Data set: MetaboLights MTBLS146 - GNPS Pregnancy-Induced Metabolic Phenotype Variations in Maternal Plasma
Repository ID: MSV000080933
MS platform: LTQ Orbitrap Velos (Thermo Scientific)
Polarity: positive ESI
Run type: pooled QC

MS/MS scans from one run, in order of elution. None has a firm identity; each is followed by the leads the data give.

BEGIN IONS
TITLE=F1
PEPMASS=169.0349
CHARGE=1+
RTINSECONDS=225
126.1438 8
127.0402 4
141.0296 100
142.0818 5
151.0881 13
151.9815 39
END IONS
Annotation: Composition C5H5N4O3+; not identified further. A better scan would help confirm this.

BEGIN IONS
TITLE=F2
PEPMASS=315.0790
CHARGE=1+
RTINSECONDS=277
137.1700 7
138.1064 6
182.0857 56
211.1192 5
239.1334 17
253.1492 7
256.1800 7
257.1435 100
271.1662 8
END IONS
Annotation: Ion formula probably C10H16N2NaO8+. A better scan would help confirm this. Some main peaks are unassigned, so the spectrum may be mixed.

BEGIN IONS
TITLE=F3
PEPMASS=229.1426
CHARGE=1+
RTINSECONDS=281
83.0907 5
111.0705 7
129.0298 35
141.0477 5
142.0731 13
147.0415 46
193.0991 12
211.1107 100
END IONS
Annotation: Ion formula probably C12H21O4+. A better scan would help confirm this. Some main peaks are unassigned, so the spectrum may be mixed.

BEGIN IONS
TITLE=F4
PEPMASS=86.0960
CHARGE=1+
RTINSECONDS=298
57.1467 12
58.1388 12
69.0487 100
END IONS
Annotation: Ion formula probably C5H12N+. A better scan would help confirm this. Some main peaks are unassigned, so the spectrum may be mixed.

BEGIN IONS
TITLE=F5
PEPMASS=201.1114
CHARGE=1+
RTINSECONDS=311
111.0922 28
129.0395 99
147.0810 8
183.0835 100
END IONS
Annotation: Ion formula probably C10H17O4+. A better scan would help confirm this. Some main peaks are unassigned, so the spectrum may be mixed.

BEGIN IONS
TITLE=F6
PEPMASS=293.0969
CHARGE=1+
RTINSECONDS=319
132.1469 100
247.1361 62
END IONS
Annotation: Ion formula probably C10H17N2O8+. This ion alone may not settle the call. Some main peaks are unassigned, so the spectrum may be mixed.

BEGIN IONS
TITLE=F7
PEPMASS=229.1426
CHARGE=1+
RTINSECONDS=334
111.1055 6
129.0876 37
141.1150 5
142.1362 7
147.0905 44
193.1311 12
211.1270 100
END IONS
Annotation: Ion formula probably C12H21O4+. A better scan would help confirm this. Some main peaks are unassigned, so the spectrum may be mixed.

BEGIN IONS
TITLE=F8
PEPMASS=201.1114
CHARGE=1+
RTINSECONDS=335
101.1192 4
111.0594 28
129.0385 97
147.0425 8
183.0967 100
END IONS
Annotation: Ion formula probably C10H17O4+. A better scan would help confirm this. Some main peaks are unassigned, so the spectrum may be mixed.

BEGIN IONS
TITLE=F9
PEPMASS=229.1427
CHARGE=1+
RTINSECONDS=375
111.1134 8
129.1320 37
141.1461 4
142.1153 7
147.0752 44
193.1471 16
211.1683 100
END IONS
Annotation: Ion formula probably C12H21O4+. A better scan would help confirm this. Some main peaks are unassigned, so the spectrum may be mixed.

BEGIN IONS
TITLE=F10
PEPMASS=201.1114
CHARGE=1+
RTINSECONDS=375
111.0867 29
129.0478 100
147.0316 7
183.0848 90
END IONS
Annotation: Ion formula probably C10H17O4+. A better scan would help confirm this. Some main peaks are unassigned, so the spectrum may be mixed.

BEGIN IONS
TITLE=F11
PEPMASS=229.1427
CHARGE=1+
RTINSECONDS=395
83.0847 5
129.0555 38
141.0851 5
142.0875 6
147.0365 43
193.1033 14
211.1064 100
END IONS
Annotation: Ion formula probably C12H21O4+. A better scan would help confirm this. Some main peaks are unassigned, so the spectrum may be mixed.

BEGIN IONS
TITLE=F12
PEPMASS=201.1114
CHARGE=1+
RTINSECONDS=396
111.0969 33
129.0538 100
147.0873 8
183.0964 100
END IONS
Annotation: Ion formula probably C10H17O4+. A better scan would help confirm this. Some main peaks are unassigned, so the spectrum may be mixed.

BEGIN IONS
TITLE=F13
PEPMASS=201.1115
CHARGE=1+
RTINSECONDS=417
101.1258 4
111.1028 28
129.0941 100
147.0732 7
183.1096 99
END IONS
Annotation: Ion formula probably C10H17O4+. A better scan would help confirm this. Some main peaks are unassigned, so the spectrum may be mixed.

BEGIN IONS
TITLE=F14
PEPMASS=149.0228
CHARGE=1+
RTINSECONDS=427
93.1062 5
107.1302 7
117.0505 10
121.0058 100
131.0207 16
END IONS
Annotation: Ion formula probably C8H5O3+. A better scan would help confirm this. Some main peaks are unassigned, so the spectrum may be mixed.

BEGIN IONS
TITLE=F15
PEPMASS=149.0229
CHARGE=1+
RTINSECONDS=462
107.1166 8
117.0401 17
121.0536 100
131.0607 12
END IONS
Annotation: Ion formula probably C8H5O3+. A better scan would help confirm this. Some main peaks are unassigned, so the spectrum may be mixed.
